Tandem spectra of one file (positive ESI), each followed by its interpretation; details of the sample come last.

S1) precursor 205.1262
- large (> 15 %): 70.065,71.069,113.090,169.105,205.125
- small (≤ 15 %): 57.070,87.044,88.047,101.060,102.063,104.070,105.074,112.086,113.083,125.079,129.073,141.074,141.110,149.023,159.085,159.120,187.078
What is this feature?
The ion is C9H18NO4+. What was isolated is the M+1 isotope of that ion. RT = 4.4 min

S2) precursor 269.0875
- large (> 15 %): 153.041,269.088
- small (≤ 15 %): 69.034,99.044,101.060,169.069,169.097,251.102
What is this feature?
Likely formula C10H12N4O5 ([M+H]+, ion C10H13N4O5+). Estimated probability 0.90. RT = 4.4 min.
Fragment ions: 69.034 C4H5O+; 99.044 C5H7O2+; 101.060 C5H9O2+; 153.041 C5H5N4O2+; 169.097 C8H13N2O2+ (loss of C2N2O3); 269.088 C10H13N4O5+ (precursor)

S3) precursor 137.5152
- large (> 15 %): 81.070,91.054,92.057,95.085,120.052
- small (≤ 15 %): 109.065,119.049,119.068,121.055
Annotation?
No annotation. RT = 4.3 min

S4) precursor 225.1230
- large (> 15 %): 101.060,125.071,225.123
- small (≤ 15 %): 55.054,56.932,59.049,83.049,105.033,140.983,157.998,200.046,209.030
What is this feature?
Likely formula C11H16N2O3 ([M+H]+, ion C11H17N2O3+). Estimated probability 0.71. RT = 4.2 min.
Fragment ions: 55.054 C4H7+; 59.049 C3H7O+; 83.049 C5H7O+; 101.060 C5H9O2+; 105.033 C7H5O+; 125.071 C6H9N2O+; 225.123 C11H17N2O3+ (precursor)
Chance of each structure for C11H16N2O3 [M+H]+: 5-(4,6-dimethyl-2-oxopyrimidin-1-yl)pentanoic acid, Cc1cc(C)n(CCCCC(=O)O)c(=O)n1 (0.12); something else (0.88)

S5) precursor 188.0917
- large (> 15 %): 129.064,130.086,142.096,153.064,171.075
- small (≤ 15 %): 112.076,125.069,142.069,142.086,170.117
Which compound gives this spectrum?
The ion is C8H14NO4+. This scan alone may not settle the call. Much of the strong signal is not assigned to this ion. RT = 4.3 min

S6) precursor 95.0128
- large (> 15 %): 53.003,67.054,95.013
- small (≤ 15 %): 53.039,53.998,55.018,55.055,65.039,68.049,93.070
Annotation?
Ion formula probably C5H3O2+. RT = 4.2 min

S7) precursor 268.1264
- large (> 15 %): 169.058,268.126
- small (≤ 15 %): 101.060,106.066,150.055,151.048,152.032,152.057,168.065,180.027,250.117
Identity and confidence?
Likely formula C10H19N3O4 ([M+Na]+, ion C10H19N3NaO4+). This scan alone may not settle the call. Estimated probability 0.80. RT = 4.4 min.
Fragment ions: 101.060 C5H9O2+; 106.066 C7H8N+; 150.055 C8H8NO2+; 151.048 C5H8N2NaO2+; 152.032 C5H7NNaO3+; 168.065 C8H10NO3+; 169.058 C5H10N2NaO3+ (loss of C5H9NO); 180.027 C6H7NNaO4+ (loss of C4H12N2); 250.117 C10H17N3NaO3+ (loss of H2O); 268.126 C10H19N3NaO4+ (precursor)
Chance of each structure for C10H19N3O4 [M+Na]+: H-Val-Gln-OH, CC(C)C(N)C(=O)NC(CCC(N)=O)C(=O)O (0.21); Glutaminyl-Valine, CC(C)C(NC(=O)C(N)CCC(N)=O)C(=O)O (0.04); something else (0.75)

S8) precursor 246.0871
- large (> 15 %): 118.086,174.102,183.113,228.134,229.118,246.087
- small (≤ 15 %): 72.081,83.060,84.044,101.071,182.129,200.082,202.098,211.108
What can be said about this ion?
Ion formula probably C12H12N3O3+. This ion alone may not settle the call. Much of the strong signal is not assigned to this ion. RT = 4.5 min

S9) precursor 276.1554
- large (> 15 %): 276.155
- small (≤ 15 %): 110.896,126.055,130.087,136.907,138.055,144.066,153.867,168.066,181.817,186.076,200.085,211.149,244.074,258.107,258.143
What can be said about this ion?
Ion formula probably C11H22N3O5+. The call may need more than this one scan. Estimated probability 0.61. RT = 4.4 min.
Fragment ions: 126.055 C6H8NO2+; 130.087 C6H12NO2+; 138.055 C7H8NO2+; 144.066 C6H10NO3+; 168.066 C8H10NO3+; 186.076 C8H12NO4+ (loss of C3H10N2O); 276.155 C11H22N3O5+ (precursor)

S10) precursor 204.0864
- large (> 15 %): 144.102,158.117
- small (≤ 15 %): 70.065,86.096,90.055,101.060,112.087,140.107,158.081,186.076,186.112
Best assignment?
Likely formula C8H13NO5 ([M+H]+, ion C8H14NO5+). RT = 4.8 min

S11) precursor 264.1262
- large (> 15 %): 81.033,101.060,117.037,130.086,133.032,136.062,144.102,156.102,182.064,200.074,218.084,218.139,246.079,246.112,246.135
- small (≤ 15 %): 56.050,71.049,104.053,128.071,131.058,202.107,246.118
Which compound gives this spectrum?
Ion formula probably C11H22NO4S+. Estimated probability 0.63. RT = 4.2 min.
Fragment ions: 56.050 C3H6N+; 71.049 C4H7O+; 81.033 C5H5O+; 101.060 C5H9O2+; 104.053 C4H10NS+; 117.037 C5H9OS+; 128.071 C6H10NO2+; 130.086 C6H12NO2+; 133.032 C5H9O2S+; 144.102 C7H14NO2+; 156.102 C8H14NO2+; 182.064 C9H12NOS+ (loss of C2H10O3); 200.074 C9H14NO2S+ (loss of C2H8O2); 202.107 C9H16NO4+ (loss of C2H6S); 218.084 C9H16NO3S+ (loss of C2H6O); 218.139 C10H20NO4+ (loss of CH2S)

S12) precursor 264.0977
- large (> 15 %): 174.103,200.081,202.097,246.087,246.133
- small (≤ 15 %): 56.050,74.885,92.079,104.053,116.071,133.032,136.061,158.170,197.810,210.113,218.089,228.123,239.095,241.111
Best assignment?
Losses from the precursor: H2O to 246.087. By mass alone: 174.103 C10H12N3+, 116.071 C5H10NO2+. RT = 4.4 min

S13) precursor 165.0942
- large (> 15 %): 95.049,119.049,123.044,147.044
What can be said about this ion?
Unknown. RT = 4.6 min

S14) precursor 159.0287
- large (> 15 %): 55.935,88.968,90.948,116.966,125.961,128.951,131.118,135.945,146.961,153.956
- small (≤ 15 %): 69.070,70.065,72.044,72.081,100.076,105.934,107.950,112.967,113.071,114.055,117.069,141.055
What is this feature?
Likely inorganic or metal-containing ion. Estimated probability 0.80. RT = 4.6 min

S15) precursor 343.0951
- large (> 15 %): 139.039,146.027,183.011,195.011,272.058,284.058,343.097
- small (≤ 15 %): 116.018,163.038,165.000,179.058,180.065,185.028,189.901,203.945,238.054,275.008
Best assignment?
Likely formula C14H18N2O6S ([M+H]+, ion C14H19N2O6S+). Class: Carboxylic acids and derivatives. Estimated probability 0.72. RT = 4.6 min.
Fragment ions: 139.039 C7H7O3+; 146.027 C5H8NO2S+; 163.038 C9H7O3+; 165.000 C8H5O2S+; 180.065 C9H10NO3+; 183.011 C8H7O3S+; 185.028 C8H9O3S+; 195.011 C9H7O3S+; 238.054 C11H12NO3S+; 272.058 C11H14NO5S+ (loss of C3H5NO); 284.058 C12H14NO5S+ (loss of C2H5NO); 343.097 C14H19N2O6S+ (precursor)

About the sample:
Sample origin: Homo sapiens
This injection: treatment: vegan diet; method: LC-MS/MS positive, data-dependent MS2 setting IE1; extract: wet; material: stool
Dataset: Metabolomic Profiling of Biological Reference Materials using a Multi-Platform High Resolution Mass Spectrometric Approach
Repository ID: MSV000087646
